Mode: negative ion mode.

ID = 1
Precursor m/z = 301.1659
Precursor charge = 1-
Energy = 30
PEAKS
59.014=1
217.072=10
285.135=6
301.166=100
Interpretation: Tentative composition C15H25O6-. Another ion of the same compound would help confirm this. RT = 2.9 min.
Annotated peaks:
  59.014 C2H3O2-
  217.072 C9H13O6- (loss of C6H12)
  285.135 C14H21O6- (loss of CH4)
  301.166 precursor

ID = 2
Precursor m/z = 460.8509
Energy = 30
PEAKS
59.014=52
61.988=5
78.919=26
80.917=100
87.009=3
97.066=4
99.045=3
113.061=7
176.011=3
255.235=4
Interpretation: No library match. Formula: undetermined. RT = 3.0 min

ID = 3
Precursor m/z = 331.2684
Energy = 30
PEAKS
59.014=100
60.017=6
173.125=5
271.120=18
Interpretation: Composition C18H36NO4-; not identified further. The selected precursor is its M+1 isotope peak. The spectrum may be mixed. RT = 2.9 min

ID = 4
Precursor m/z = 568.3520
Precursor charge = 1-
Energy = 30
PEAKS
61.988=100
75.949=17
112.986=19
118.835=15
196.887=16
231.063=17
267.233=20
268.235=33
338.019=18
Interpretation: Tentative composition C27H53NO9P-. The selected precursor is its M+2 isotope peak. RT = 2.9 min

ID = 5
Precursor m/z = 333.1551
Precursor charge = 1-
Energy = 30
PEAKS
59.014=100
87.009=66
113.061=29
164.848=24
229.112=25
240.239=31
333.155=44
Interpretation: Tentative composition C15H25O8-. RT = 3.0 min.
Annotated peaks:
  59.014 C2H3O2-
  87.009 C3H3O3-
  113.061 C6H9O2-
  333.155 precursor

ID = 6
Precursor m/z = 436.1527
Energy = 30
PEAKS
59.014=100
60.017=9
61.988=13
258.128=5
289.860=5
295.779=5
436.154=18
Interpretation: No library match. Tentative formulas, best first: C21H27NO7P- (68% of fragment height). If C21H27NO7P-: main product ions: 258.128 C19H16N-, 59.014 C2H3O2-. The spectrum may be mixed. RT = 3.0 min

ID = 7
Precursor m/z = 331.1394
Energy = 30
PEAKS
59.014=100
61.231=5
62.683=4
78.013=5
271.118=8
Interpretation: Composition C15H23O8-; not identified further. RT = 2.8 min.
Annotated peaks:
  59.014 C2H3O2-
  271.118 C13H19O6- (loss of C2H4O2)

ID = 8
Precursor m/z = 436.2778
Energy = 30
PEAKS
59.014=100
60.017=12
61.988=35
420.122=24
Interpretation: Tentative composition C25H39O6-. The selected precursor is its M+1 isotope peak. The spectrum may be mixed. RT = 2.9 min

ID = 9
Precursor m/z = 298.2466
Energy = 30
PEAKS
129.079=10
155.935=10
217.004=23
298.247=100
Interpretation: Tentative composition C18H33O3-. The selected precursor is its M+1 isotope peak. RT = 2.8 min

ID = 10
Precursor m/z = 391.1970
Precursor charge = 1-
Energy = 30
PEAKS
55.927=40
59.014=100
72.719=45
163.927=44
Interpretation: Tentative composition C18H31O9-. This scan alone may not settle the call. Much of the strong signal is not assigned to this ion. RT = 2.7 min

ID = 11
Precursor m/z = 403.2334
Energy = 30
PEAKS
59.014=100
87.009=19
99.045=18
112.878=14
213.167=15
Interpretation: Tentative composition C20H35O8-. The spectrum may be mixed. RT = 2.7 min.
Annotated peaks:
  59.014 C2H3O2-
  87.009 C3H3O3-
  99.045 C5H7O2-

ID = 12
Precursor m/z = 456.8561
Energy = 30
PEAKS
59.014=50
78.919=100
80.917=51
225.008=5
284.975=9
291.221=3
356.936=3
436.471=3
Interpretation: Likely inorganic or metal-containing ion. RT = 2.9 min

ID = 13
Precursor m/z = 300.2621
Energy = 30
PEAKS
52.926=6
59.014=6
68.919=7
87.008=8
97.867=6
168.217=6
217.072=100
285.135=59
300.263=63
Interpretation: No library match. Formula: undetermined. RT = 2.9 min

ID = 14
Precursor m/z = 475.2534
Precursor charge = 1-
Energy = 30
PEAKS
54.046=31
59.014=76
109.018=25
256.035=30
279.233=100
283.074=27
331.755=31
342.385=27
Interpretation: Tentative composition C23H39O10-. This scan alone may not settle the call. The spectrum may be mixed. RT = 2.7 min.
Annotated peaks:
  59.014 C2H3O2-
  279.233 C18H31O2-

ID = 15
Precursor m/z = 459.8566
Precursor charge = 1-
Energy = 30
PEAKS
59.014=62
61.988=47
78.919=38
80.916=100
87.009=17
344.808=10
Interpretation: Likely salt cluster ion: C2H7N3O14P2NaK2-. The spectrum may be mixed. RT = 3.0 min

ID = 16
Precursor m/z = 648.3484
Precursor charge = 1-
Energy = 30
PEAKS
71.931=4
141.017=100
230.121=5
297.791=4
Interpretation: Tentative composition C29H56NNaO11P-. Another ion of the same compound would help confirm this. RT = 2.8 min.
Annotated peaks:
  141.017 C4H6NaO4-

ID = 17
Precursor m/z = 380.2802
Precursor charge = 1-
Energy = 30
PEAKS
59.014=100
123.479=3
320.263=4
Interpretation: Composition C22H38NO4-; not identified further. This scan alone may not settle the call. RT = 2.9 min.
Annotated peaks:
  59.014 C2H3O2-

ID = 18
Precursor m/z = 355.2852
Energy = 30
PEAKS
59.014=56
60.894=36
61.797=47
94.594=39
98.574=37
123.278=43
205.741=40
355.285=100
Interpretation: Composition C21H39O4-; not identified further. This scan alone may not settle the call. Much of the strong signal is not assigned to this ion. The spectrum may be mixed. RT = 2.9 min

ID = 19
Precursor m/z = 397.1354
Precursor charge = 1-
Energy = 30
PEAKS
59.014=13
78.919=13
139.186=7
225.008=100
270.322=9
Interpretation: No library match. Tentative formulas, best first: C19H26ClN2O3S- (60% of fragment height). The spectrum may be mixed. RT = 2.9 min

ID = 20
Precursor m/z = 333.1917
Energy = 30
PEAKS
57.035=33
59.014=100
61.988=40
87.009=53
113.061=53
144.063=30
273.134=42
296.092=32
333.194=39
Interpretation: Tentative composition C16H29O7-. This scan alone may not settle the call. The spectrum may be mixed. RT = 2.7 min.
Annotated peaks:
  57.035 C3H5O-
  59.014 C2H3O2-
  87.009 C3H3O3-
  113.061 C6H9O2-
  273.134 C13H21O6- (loss of C3H8O)
  333.194 precursor

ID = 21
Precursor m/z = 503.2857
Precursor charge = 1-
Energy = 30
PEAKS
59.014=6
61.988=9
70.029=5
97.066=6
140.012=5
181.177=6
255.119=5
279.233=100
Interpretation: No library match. Formula: undetermined. The spectrum may be mixed. RT = 2.7 min

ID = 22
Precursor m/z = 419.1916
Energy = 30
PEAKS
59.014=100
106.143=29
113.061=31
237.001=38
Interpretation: Tentative composition C19H31O10-. The spectrum may be mixed. RT = 2.8 min.
Annotated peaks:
  59.014 C2H3O2-
  113.061 C6H9O2-

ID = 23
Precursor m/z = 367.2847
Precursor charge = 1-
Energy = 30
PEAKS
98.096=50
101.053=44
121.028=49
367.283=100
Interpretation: Tentative composition C22H39O4-. This scan alone may not settle the call. The spectrum may be mixed. RT = 3.0 min

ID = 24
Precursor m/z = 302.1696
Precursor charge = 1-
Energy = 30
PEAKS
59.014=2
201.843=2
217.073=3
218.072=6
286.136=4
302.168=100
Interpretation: Tentative composition C15H25O6-. The selected precursor is its M+1 isotope peak. RT = 2.8 min

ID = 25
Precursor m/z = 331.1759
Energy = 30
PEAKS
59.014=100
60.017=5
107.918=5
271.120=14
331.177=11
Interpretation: Tentative composition C16H27O7-. The spectrum may be mixed. RT = 2.9 min.
Annotated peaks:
  59.014 C2H3O2-
  271.120 C13H19O6- (loss of C3H8O)
  331.177 precursor

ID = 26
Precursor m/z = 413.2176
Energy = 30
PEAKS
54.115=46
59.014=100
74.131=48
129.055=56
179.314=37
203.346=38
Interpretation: Tentative composition C21H33O8-. This scan alone may not settle the call. Much of the strong signal is not assigned to this ion. The spectrum may be mixed. RT = 2.7 min

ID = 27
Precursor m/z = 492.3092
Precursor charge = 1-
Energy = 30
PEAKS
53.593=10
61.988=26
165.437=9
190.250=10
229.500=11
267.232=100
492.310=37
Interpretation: Tentative composition C24H47NO7P-. This scan alone may not settle the call. RT = 3.0 min.
Annotated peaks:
  267.232 C17H31O2-
  492.310 precursor

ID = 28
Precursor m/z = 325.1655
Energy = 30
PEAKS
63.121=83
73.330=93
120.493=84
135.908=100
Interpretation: Tentative composition C17H25O6-. Another ion of the same compound would help confirm this. The spectrum may be mixed. RT = 2.7 min

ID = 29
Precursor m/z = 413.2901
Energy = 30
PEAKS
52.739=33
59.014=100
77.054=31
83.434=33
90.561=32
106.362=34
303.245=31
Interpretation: Tentative composition C23H41O6-. Much of the strong signal is not assigned to this ion. The spectrum may be mixed. RT = 2.8 min

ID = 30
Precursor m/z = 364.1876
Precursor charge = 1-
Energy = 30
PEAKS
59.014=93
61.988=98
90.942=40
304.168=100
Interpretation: Composition C18H26N3O5-; not identified further. This scan alone may not settle the call. RT = 3.0 min.
Annotated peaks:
  59.014 C2H3O2-

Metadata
Species: Caenorhabditis elegans
MS platform: Thermo Orbitrap ID-X Tribrid
Method: negative mode lipidomics, C18
Genotype: wild type
Time: day 1 adult
Material: whole worms (day 1 adults)
Medium: NGM plates with OP50, 51 mM NaCl
Sample: sample source: C.Elegans tissue
Study: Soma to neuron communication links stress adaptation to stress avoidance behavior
